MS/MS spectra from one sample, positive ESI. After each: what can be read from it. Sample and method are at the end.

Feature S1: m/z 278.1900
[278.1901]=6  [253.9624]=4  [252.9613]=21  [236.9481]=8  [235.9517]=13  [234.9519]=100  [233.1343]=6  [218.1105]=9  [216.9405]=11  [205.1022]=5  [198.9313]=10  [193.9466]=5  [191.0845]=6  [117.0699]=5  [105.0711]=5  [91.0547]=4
Unknown. RT 5.0 min.

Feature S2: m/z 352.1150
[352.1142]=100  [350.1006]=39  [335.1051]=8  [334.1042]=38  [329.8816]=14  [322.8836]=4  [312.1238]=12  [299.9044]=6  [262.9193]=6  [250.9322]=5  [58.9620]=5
Best ion formula, uncertain: C18H19NNaO5+. RT 4.6 min.

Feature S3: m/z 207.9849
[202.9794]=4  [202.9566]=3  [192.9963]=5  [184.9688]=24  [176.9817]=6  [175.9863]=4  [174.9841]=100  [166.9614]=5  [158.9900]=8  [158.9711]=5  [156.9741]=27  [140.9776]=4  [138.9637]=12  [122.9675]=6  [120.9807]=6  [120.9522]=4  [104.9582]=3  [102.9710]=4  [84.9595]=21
Reads as inorganic or metal-containing ion. RT 4.2 min.

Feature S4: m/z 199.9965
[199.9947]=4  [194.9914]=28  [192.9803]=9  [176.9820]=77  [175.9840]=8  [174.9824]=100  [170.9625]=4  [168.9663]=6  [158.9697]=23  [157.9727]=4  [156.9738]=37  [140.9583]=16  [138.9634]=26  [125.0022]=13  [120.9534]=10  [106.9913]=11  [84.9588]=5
Reads as inorganic or metal-containing ion. RT 4.6 min.

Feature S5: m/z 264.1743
[264.1741]=16 [C19H22N+ (precursor)]  [252.9655]=6  [234.9489]=8  [234.1360]=14  [233.1328]=70 [C18H17+]  [219.1129]=12  [218.1072]=56  [217.0949]=6  [212.9405]=6  [206.1048]=8  [205.1010]=46 [C16H13+]  [204.0932]=35 [C16H12+•]  [203.0852]=33  [202.0755]=7  [193.1002]=12 [C15H13+]  [192.0900]=36  [191.0842]=100  [190.0775]=10 [C15H10+•]  [179.0852]=36 [C14H11+]  [178.0769]=25 [C14H10+•]  [155.0858]=36 [C12H11+]  [141.0715]=11  [129.0691]=23 [C10H9+]  [117.0695]=77 [C9H9+]  [115.0546]=16 [C9H7+]  [105.0697]=61 [C8H9+]  [103.0547]=7 [C8H7+]  [91.0537]=39 [C7H7+]
Ion formula C19H22N+; adduct and structure open. Likely class: Dibenzocycloheptenes. RT 4.5 min.

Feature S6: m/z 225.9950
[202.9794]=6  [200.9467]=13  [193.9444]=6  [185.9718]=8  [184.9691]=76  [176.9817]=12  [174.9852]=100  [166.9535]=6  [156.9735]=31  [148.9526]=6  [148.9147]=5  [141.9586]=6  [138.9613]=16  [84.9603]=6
Reads as inorganic or metal-containing ion. RT 4.9 min.

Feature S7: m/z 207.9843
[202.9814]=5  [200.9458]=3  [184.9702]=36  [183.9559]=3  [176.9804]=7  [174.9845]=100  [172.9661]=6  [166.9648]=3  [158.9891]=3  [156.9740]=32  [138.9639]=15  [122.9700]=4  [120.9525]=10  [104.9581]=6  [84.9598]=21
Reads as inorganic or metal-containing ion. RT 4.3 min.

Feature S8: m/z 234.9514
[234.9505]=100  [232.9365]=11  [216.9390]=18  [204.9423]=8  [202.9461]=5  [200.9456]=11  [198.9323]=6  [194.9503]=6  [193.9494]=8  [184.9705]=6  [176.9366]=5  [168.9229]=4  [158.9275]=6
Reads as inorganic or metal-containing ion. RT 4.3 min.

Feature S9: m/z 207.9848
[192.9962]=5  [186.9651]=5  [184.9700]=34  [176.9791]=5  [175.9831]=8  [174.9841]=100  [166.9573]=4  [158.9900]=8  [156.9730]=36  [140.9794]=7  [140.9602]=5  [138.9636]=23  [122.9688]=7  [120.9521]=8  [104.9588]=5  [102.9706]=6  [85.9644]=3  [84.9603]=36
Reads as inorganic or metal-containing ion. RT 4.9 min.

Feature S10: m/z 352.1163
[352.1148]=100 [C18H19NNaO5+ (precursor)]  [335.1101]=7  [334.1040]=38 [C18H17NNaO4+]  [329.8862]=2  [322.8891]=2  [318.8745]=2  [312.1240]=6 [C18H18NO4+]  [308.9149]=2  [308.1268]=2 [C17H19NNaO3+]  [306.0842]=3  [262.9144]=2  [247.9337]=2  [58.9646]=2
C18H19NNaO5+; most likely C18H19NO5 as [M+Na]+. No structure assigned. This ion alone may not settle the call. RT 4.4 min.

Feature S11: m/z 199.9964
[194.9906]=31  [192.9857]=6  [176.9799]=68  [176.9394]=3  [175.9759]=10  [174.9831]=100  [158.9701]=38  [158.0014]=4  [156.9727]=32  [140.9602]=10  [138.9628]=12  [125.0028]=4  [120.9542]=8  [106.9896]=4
Reads as inorganic or metal-containing ion. RT 4.6 min.

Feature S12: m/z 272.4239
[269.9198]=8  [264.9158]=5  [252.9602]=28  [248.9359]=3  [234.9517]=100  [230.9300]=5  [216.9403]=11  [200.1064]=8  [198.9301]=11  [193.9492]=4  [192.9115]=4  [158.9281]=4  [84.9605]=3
Reads as inorganic or metal-containing ion. RT 4.1 min.

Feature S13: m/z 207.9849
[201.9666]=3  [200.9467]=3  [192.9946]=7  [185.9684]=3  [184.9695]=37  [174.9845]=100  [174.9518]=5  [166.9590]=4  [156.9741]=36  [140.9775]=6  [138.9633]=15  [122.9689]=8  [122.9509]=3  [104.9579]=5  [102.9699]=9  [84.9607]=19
Reads as inorganic or metal-containing ion. RT 4.4 min.

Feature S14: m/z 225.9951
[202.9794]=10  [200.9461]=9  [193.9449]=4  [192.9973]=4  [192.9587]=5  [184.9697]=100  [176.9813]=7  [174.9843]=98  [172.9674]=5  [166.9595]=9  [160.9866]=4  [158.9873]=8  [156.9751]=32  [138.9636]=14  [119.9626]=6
Reads as inorganic or metal-containing ion. RT 4.4 min.

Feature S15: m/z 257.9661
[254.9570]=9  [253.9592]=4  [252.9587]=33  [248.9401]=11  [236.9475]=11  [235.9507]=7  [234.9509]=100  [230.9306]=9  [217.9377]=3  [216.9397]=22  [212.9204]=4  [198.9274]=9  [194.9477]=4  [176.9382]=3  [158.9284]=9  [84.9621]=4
Reads as inorganic or metal-containing ion. RT 4.3 min.

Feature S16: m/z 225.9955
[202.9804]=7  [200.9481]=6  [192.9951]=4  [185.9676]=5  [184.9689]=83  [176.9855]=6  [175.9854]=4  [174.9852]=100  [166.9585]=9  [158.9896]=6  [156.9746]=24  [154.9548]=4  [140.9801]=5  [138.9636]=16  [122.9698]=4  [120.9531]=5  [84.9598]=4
Reads as inorganic or metal-containing ion. RT 4.3 min.

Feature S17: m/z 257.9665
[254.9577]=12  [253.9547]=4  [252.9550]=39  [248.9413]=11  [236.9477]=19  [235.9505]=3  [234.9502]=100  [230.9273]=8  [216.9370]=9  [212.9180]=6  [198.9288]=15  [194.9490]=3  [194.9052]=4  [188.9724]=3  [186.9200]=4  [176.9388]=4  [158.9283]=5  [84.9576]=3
Reads as inorganic or metal-containing ion. RT 4.8 min.

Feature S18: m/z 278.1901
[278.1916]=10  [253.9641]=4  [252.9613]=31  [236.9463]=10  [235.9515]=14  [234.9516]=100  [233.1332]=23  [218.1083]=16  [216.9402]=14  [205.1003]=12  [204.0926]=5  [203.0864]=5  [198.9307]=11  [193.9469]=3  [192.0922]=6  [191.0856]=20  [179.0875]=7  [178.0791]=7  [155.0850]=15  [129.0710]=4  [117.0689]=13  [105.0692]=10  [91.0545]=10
Ion formula C20H24N+; adduct and structure open. Much of the strong signal is not assigned to this ion. RT 4.8 min.

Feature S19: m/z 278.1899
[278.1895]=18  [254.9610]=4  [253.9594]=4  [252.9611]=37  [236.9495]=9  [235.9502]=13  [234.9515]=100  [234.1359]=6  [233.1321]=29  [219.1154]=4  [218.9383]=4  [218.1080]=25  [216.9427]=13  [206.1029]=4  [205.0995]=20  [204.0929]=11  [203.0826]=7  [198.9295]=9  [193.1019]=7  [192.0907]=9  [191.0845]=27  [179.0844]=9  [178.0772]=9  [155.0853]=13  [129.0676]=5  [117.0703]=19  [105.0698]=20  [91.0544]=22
Ion formula C20H24N+; adduct and structure open. RT 4.8 min.

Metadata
Instrument: impact
Preparation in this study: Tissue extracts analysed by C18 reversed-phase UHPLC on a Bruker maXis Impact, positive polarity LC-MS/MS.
Sample: run type: standard; material: standard mix; method: C18 RP-UHPLC positive maXis Impact
Accession: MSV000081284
